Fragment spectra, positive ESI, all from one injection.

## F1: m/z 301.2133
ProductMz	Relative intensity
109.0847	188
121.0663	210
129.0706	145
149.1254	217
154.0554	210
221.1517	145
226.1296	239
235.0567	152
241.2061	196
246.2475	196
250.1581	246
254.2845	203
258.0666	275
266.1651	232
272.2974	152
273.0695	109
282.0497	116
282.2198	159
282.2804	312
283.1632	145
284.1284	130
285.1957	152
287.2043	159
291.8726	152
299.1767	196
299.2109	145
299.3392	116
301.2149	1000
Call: Best ion formula, uncertain: C18H30NaO2+. This scan alone may not settle the call. Retention 539 s.

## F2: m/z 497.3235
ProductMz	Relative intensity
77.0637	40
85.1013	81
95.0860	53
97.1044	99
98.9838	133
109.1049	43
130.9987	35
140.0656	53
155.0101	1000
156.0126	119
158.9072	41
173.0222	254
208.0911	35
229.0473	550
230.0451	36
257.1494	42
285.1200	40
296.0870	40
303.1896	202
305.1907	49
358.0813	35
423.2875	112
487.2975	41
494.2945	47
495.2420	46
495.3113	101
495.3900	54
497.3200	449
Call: Likely the lipid LPG O-18:1 (C24H49O8P, [M+H]+). Retention 539 s.
Assigned peaks: 85.1013: C6H13+ | 95.0860: C7H11+ | 98.9838: H4O4P+ | 155.0101: C3H8O5P+ | 229.0473: C6H14O7P+ | 257.1494: C10H26O5P+ | 423.2875: C21H44O6P+ (C3H6O2 lost) | 497.3200: C24H50O8P+ (precursor)

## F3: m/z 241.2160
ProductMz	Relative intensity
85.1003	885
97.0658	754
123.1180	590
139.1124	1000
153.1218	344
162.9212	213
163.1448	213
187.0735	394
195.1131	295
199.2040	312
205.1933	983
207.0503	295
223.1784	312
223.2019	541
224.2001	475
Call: Ion formula C15H29O2+; adduct and structure open. Retention 540 s.

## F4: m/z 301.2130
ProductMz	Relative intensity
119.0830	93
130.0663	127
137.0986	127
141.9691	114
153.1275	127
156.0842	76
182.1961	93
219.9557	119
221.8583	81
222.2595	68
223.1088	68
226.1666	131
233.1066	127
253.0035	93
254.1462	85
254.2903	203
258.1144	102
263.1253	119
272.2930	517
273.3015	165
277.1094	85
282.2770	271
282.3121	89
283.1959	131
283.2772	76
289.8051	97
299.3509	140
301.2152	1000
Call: Best ion formula, uncertain: C18H30NaO2+. This scan alone may not settle the call. Retention 540 s.

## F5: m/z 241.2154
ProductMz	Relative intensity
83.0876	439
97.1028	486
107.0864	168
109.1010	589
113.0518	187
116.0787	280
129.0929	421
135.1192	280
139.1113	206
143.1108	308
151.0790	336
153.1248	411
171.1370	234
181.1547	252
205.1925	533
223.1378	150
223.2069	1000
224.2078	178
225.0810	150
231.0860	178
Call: Likely formula C15H28O2 ([M+H]+, ion C15H29O2+). Some main peaks are unassigned, so the spectrum may be mixed. Retention 541 s.

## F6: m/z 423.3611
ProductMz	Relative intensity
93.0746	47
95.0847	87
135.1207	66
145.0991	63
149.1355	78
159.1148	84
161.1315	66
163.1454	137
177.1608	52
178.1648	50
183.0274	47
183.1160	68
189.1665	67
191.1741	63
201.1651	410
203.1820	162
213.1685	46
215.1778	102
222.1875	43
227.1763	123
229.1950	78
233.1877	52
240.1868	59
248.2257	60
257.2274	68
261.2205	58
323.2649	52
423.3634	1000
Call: Ion formula C30H47O+; adduct and structure open. This scan alone may not settle the call. Retention 541 s.

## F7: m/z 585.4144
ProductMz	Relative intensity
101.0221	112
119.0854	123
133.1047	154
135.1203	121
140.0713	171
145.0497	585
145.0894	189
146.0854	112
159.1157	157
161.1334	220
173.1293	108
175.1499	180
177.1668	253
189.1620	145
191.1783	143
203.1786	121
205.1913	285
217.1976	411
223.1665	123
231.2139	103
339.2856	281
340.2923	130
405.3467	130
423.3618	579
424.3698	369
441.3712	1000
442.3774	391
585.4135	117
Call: Best ion formula, uncertain: C36H57O6+. Retention 542 s.
Assigned peaks: 101.0221: C4H5O3+ | 119.0854: C9H11+ | 145.0497: C6H9O4+ | 159.1157: C12H15+ | 161.1334: C12H17+ | 191.1783: C14H23+ | 203.1786: C15H23+ | 423.3618: C30H47O+ | 424.3698: C30H48O+• | 441.3712: C30H49O2+ | 585.4135: C36H57O6+ (precursor)

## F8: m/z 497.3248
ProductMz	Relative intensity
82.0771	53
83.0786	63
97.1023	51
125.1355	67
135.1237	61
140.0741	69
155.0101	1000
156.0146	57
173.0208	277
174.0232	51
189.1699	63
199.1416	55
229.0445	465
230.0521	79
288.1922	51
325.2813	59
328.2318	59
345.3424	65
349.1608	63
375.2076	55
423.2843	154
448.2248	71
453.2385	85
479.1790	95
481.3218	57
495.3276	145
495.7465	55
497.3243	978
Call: Likely the lipid LPG O-18:1 (C24H49O8P, [M+H]+). This scan alone may not settle the call. Retention 542 s.
Assigned peaks: 97.1023: C7H13+ | 155.0101: C3H8O5P+ | 173.0208: C3H10O6P+ | 423.2843: C21H44O6P+ (C3H6O2 lost) | 497.3243: C24H50O8P+ (precursor)

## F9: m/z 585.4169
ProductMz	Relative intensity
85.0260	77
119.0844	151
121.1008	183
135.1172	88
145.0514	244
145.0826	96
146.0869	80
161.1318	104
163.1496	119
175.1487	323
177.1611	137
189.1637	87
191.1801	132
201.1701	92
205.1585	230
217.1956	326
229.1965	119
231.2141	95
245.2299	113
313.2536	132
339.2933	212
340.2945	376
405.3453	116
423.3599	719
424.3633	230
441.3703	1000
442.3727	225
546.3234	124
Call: Best ion formula, uncertain: C36H57O6+. Retention 543 s.
Assigned peaks: 119.0844: C9H11+ | 121.1008: C9H13+ | 135.1172: C10H15+ | 161.1318: C12H17+ | 175.1487: C13H19+ | 189.1637: C14H21+ | 191.1801: C14H23+ | 205.1585: C14H21O+ | 217.1956: C16H25+ | 229.1965: C17H25+ | 313.2536: C22H33O+ | 423.3599: C30H47O+ | 441.3703: C30H49O2+

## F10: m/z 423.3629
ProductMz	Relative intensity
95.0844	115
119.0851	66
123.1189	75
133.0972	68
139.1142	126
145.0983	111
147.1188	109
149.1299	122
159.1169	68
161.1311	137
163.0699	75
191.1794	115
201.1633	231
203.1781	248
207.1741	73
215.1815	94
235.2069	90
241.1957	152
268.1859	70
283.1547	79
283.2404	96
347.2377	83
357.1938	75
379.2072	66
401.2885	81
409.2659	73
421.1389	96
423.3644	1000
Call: Best ion formula, uncertain: C30H47O+. Retention 544 s.

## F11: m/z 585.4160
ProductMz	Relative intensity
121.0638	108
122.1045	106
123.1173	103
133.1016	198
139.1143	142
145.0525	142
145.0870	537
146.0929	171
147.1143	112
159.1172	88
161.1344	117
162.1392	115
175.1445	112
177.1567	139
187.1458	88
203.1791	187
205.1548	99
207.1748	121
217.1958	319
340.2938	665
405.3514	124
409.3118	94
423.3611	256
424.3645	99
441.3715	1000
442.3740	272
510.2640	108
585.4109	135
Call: Best ion formula, uncertain: C36H57O6+. This scan alone may not settle the call. Retention 544 s.
Assigned peaks: 121.0638: C8H9O+ | 123.1173: C9H15+ | 133.1016: C10H13+ | 145.0870: C7H13O3+ | 159.1172: C12H15+ | 162.1392: C12H18+• | 203.1791: C15H23+ | 207.1748: C14H23O+ | 217.1958: C16H25+ | 405.3514: C30H45+ | 409.3118: C28H41O2+ | 423.3611: C30H47O+ | 441.3715: C30H49O2+ | 585.4109: C36H57O6+ (precursor)

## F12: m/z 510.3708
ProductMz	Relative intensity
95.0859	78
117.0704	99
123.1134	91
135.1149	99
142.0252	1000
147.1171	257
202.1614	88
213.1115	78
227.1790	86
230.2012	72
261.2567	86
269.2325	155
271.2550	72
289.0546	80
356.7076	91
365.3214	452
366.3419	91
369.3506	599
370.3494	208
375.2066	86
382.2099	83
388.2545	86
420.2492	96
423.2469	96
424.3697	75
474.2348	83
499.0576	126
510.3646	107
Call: Best ion formula, uncertain: C29H53NO4P+. Retention 545 s.
Possible structures (probability): CC(C)CCCC(C)C1CCC2C3CC=C4CC(OP(=O)(O)OCCN)CCC4(C)C3CCC12C as [M+H]+: 0.14 | CC(C)CCCC(C)C1CCC2C3CC=C4CC(OP5(=O)OCCO5)CCC4(C)C3CCC12C as [M+NH4]+: 0.03 | none of these: 0.83
Assigned peaks: 95.0859: C7H11+ | 117.0704: C9H9+ | 142.0252: C2H9NO4P+ | 147.1171: C11H15+ | 227.1790: C17H23+ | 261.2567: C19H33+ | 365.3214: C27H41+ | 369.3506: C27H45+ | 370.3494: C26H44N+

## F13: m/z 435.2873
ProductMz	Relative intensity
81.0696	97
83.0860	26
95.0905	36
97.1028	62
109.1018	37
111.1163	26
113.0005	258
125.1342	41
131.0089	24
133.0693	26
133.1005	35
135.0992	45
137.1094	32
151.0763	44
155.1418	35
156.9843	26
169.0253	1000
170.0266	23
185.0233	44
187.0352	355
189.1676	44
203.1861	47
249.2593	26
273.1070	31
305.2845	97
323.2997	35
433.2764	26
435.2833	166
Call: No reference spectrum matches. Tentative formulas, best first: C22H44O6P+, score 0.50. Small ions: 81.0696 C6H9+. Retention 545 s.

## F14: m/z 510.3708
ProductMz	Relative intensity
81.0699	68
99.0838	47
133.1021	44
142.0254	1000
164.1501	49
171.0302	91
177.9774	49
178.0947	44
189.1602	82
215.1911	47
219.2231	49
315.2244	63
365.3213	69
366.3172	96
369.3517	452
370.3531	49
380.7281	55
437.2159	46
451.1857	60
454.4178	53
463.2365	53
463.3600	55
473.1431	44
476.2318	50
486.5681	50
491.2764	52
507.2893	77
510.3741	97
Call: Tentatively CC(C)CCCC(C)C1CCC2C3CC=C4CC(OP(=O)(O)OCCN)CCC4(C)C3CCC12C or a related isomer (C29H52NO4P, [M+H]+). Class: Steroids and steroid derivatives. Retention 546 s.
Possible structures for C29H52NO4P [M+H]+ (probability): CC(C)CCCC(C)C1CCC2C3CC=C4CC(OP(=O)(O)OCCN)CCC4(C)C3CCC12C: 0.21 | none of these: 0.79
Assigned peaks: 81.0699: C6H9+ | 133.1021: C10H13+ | 142.0254: C2H9NO4P+ | 365.3213: C27H41+ | 366.3172: C26H40N+ | 369.3517: C27H45+ | 510.3741: C29H53NO4P+ (precursor)

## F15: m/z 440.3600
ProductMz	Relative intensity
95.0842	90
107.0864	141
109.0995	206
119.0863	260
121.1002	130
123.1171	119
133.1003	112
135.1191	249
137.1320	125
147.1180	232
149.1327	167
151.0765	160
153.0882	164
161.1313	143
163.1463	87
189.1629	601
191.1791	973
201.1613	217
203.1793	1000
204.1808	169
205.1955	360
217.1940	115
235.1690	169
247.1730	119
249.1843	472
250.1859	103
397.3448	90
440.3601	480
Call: Best ion formula, uncertain: C30H47O2+. What was isolated is the M+1 isotope of that ion. Retention 547 s.

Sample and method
Organism: Mus musculus
Acquired on: maXis
Material: cecum
Data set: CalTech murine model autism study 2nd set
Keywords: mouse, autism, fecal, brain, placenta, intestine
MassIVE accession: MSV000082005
